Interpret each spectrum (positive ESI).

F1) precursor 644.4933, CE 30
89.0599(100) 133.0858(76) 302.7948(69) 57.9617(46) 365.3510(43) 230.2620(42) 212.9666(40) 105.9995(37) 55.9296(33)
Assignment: Ion formula probably C32H70NO11+. Much of the strong signal is not assigned to this ion. Retention 23.2 min.

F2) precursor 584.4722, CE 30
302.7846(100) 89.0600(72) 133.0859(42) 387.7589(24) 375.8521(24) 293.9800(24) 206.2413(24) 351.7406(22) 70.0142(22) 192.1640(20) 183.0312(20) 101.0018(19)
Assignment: Ion C30H66NO9+, likely [M+NH4]+ of C30H62O9; structure open. Much of the strong signal is not assigned to this ion. Retention 23.0 min.

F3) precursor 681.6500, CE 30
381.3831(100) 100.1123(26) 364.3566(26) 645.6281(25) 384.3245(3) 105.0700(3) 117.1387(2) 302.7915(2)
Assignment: The ion is C42H85N2O4+. Retention 23.0 min.

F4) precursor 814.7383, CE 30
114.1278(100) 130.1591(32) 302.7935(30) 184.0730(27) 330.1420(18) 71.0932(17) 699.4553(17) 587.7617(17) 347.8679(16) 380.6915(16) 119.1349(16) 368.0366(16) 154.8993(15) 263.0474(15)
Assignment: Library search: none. Formula: undetermined. Retention 23.1 min.

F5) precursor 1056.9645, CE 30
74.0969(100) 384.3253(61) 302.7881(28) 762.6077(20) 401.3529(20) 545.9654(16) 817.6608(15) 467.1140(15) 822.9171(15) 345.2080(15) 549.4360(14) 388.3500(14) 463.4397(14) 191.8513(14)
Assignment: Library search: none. Formula: undetermined. Retention 23.2 min.

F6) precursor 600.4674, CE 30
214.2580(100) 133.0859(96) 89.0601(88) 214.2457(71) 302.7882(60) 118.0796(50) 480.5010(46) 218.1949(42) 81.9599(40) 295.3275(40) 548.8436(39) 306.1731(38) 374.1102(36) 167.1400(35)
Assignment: The ion is C30H66NO10+. Much of the strong signal is not assigned to this ion. Retention 23.0 min.

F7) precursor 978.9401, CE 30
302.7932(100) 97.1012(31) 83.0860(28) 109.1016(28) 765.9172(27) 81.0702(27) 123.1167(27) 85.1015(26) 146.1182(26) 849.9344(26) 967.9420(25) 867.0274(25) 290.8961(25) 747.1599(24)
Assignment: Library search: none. Formula: undetermined. Retention 23.2 min.

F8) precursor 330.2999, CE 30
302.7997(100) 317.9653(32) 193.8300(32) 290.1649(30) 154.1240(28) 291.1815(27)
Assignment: Ion formula probably C19H40NO3+. Much of the strong signal is not assigned to this ion. Retention 23.2 min.

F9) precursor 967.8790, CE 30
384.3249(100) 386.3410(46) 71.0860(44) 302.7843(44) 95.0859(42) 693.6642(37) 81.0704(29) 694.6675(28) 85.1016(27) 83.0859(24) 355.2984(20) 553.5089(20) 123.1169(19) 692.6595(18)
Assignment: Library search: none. Formula: undetermined. The spectrum may be mixed. Retention 23.0 min.

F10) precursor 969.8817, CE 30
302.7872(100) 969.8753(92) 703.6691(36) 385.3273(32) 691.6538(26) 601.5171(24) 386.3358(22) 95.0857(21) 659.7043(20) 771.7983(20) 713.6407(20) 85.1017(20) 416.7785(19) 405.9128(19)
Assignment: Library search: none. Formula: undetermined. Retention 23.0 min.

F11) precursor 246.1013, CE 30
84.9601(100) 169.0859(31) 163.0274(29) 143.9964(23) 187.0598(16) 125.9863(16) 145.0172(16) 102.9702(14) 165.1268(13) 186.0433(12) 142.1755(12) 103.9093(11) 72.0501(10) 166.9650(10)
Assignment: Probably not a sample metabolite as such: calcium adduct ion, CaC9H20NO4+. Estimated probability 0.85. The spectrum may be mixed. Retention 23.3 min.

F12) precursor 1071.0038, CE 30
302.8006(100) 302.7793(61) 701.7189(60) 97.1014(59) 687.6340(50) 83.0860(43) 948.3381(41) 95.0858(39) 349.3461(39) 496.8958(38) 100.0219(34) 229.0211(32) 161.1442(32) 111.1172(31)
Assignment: Ion formula probably C69H132NO6+. Much of the strong signal is not assigned to this ion. Retention 23.1 min.

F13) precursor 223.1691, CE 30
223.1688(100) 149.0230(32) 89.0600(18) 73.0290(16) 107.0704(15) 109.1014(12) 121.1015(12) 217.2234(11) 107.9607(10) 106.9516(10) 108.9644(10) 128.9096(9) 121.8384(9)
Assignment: Ion formula probably C14H23O2+. The call may need more than this one scan. Retention 23.0 min.

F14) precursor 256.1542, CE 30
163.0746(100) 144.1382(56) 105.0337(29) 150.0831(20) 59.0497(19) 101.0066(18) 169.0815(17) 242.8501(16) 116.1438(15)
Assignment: The ion is C13H22NO4+. This ion alone may not settle the call. The spectrum may be mixed. Retention 23.2 min.

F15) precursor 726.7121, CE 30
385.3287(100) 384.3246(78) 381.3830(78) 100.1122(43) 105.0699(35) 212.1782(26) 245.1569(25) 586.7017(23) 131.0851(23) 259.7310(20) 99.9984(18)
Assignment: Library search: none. Formula: undetermined. Retention 23.1 min.

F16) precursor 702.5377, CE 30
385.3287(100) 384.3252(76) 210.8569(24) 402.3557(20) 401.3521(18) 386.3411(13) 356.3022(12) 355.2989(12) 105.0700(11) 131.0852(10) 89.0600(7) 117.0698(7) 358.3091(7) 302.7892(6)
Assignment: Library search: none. Formula: undetermined. The spectrum may be mixed. Retention 23.2 min.

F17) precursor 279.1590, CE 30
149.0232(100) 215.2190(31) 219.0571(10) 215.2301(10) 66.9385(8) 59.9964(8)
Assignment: Ion formula probably C16H23O4+. Class: Benzene and substituted derivatives. Estimated probability 0.66. The spectrum may be mixed. Retention 23.1 min.
Possible structures for C16H22O4 [M+H]+ (probability): 0.12 Dibutyl phthalate, CCCCOC(=O)c1ccccc1C(=O)OCCCC; 0.88 none of these
Fragment ions: 149.0232 C8H5O3+

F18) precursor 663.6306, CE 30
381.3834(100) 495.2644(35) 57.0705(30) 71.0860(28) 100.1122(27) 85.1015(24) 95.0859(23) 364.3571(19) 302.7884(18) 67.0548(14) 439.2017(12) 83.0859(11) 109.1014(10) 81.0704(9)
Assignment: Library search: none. Formula: undetermined. The spectrum may be mixed. Retention 23.0 min.

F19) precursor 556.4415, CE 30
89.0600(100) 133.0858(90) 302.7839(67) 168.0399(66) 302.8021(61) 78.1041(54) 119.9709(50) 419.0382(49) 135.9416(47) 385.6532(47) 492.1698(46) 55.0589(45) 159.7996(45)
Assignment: Ion C28H62NO9+, likely [M+NH4]+ of C28H58O9; structure open. Much of the strong signal is not assigned to this ion. Retention 23.0 min.

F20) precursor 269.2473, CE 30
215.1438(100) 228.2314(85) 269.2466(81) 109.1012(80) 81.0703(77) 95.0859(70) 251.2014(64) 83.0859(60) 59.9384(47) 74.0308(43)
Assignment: Ion formula probably C17H33O2+. The call may need more than this one scan. The spectrum may be mixed. Retention 23.1 min.

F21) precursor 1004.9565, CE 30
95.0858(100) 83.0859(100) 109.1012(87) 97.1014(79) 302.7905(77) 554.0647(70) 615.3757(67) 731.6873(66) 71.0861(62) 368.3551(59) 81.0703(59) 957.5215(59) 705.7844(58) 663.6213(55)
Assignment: Ion formula probably C64H126NO6+. Retention 23.1 min.

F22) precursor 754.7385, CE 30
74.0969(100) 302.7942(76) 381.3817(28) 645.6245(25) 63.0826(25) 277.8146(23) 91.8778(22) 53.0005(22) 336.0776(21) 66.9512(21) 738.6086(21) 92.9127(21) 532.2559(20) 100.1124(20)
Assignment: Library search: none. Formula: undetermined. Retention 23.0 min.

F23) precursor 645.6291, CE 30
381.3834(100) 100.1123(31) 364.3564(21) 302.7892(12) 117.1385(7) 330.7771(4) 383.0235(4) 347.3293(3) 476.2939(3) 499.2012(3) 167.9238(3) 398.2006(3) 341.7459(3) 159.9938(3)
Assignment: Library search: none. Formula: undetermined. Retention 23.2 min.

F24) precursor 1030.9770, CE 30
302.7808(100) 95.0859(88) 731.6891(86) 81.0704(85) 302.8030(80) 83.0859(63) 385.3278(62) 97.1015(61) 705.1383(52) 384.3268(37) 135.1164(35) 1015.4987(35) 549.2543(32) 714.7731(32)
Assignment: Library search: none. Formula: undetermined. Retention 23.1 min.

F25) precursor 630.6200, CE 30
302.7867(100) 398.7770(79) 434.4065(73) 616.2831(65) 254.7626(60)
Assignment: Likely inorganic or metal-containing ion. Estimated probability 0.65. Retention 23.3 min.

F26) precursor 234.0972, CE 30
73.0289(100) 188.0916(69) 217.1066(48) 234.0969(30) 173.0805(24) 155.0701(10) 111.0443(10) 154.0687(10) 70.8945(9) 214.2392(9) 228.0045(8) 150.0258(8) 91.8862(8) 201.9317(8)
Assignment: The ion is C9H16NO6+. A better scan would help confirm this. Estimated probability 0.97. The spectrum may be mixed. Retention 23.0 min.
Possible structures for C9H15NO6 [M+H]+ (probability): 0.38 2-[bis(2-formyloxyethyl)amino]ethyl formate, O=COCCN(CCOC=O)CCOC=O; 0.05 3-[bis(2-formyloxyethyl)amino]propanoic acid, O=COCCN(CCOC=O)CCC(=O)O; 0.04 3-[bis(2-carboxyethyl)amino]propanoic acid, O=C(O)CCN(CCC(=O)O)CCC(=O)O; 0.53 none of these
Fragment ions: 73.0289 C3H5O2+; 111.0443 C6H7O2+; 155.0701 C8H11O3+; 173.0805 C8H13O4+; 188.0916 C8H14NO4+; 234.0969 C9H16NO6+ precursor

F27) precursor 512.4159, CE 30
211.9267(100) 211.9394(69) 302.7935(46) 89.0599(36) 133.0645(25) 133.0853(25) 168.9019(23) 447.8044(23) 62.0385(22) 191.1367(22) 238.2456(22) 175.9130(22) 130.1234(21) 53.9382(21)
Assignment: Ion formula probably C26H58NO8+. The call may need more than this one scan. Much of the strong signal is not assigned to this ion. Retention 23.3 min.

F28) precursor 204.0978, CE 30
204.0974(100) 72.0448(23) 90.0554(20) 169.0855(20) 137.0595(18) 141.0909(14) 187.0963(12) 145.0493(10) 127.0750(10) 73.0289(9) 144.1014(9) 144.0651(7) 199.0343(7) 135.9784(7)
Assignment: Ion formula probably C7H14N3O4+. The call may need more than this one scan. Estimated probability 0.68. The spectrum may be mixed. Retention 23.1 min.
Fragment ions: 72.0448 C3H6NO+; 73.0289 C3H5O2+; 90.0554 C3H8NO2+; 137.0595 C6H7N3O+•; 144.0651 C6H10NO3+; 145.0493 C6H9O4+; 169.0855 C7H11N3O2+•; 204.0974 C7H14N3O4+ precursor

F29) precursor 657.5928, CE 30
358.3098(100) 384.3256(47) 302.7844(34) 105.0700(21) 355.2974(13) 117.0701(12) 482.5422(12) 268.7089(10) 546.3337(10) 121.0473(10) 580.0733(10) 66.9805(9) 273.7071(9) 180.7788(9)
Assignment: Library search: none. Formula: undetermined. Retention 23.3 min.

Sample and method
Instrument: Thermo Q Exactive HF-X Orbitrap
Preparation in this study: Cells treated 24 h, MTBE/methanol lipid extraction with SPLASH LIPIDOMIX internal standard; reversed phase C30 LC, Q Exactive HF-X, polarity switching, MS 200-1400 m/z.
Sample metadata: method: data-dependent MS2, positive mode; run type: pooled QC; material: Hep3B Cells; chromatography: Reversed phase; Thermo Accucore C30 (150 x 2.1mm,2.6um)
Dataset: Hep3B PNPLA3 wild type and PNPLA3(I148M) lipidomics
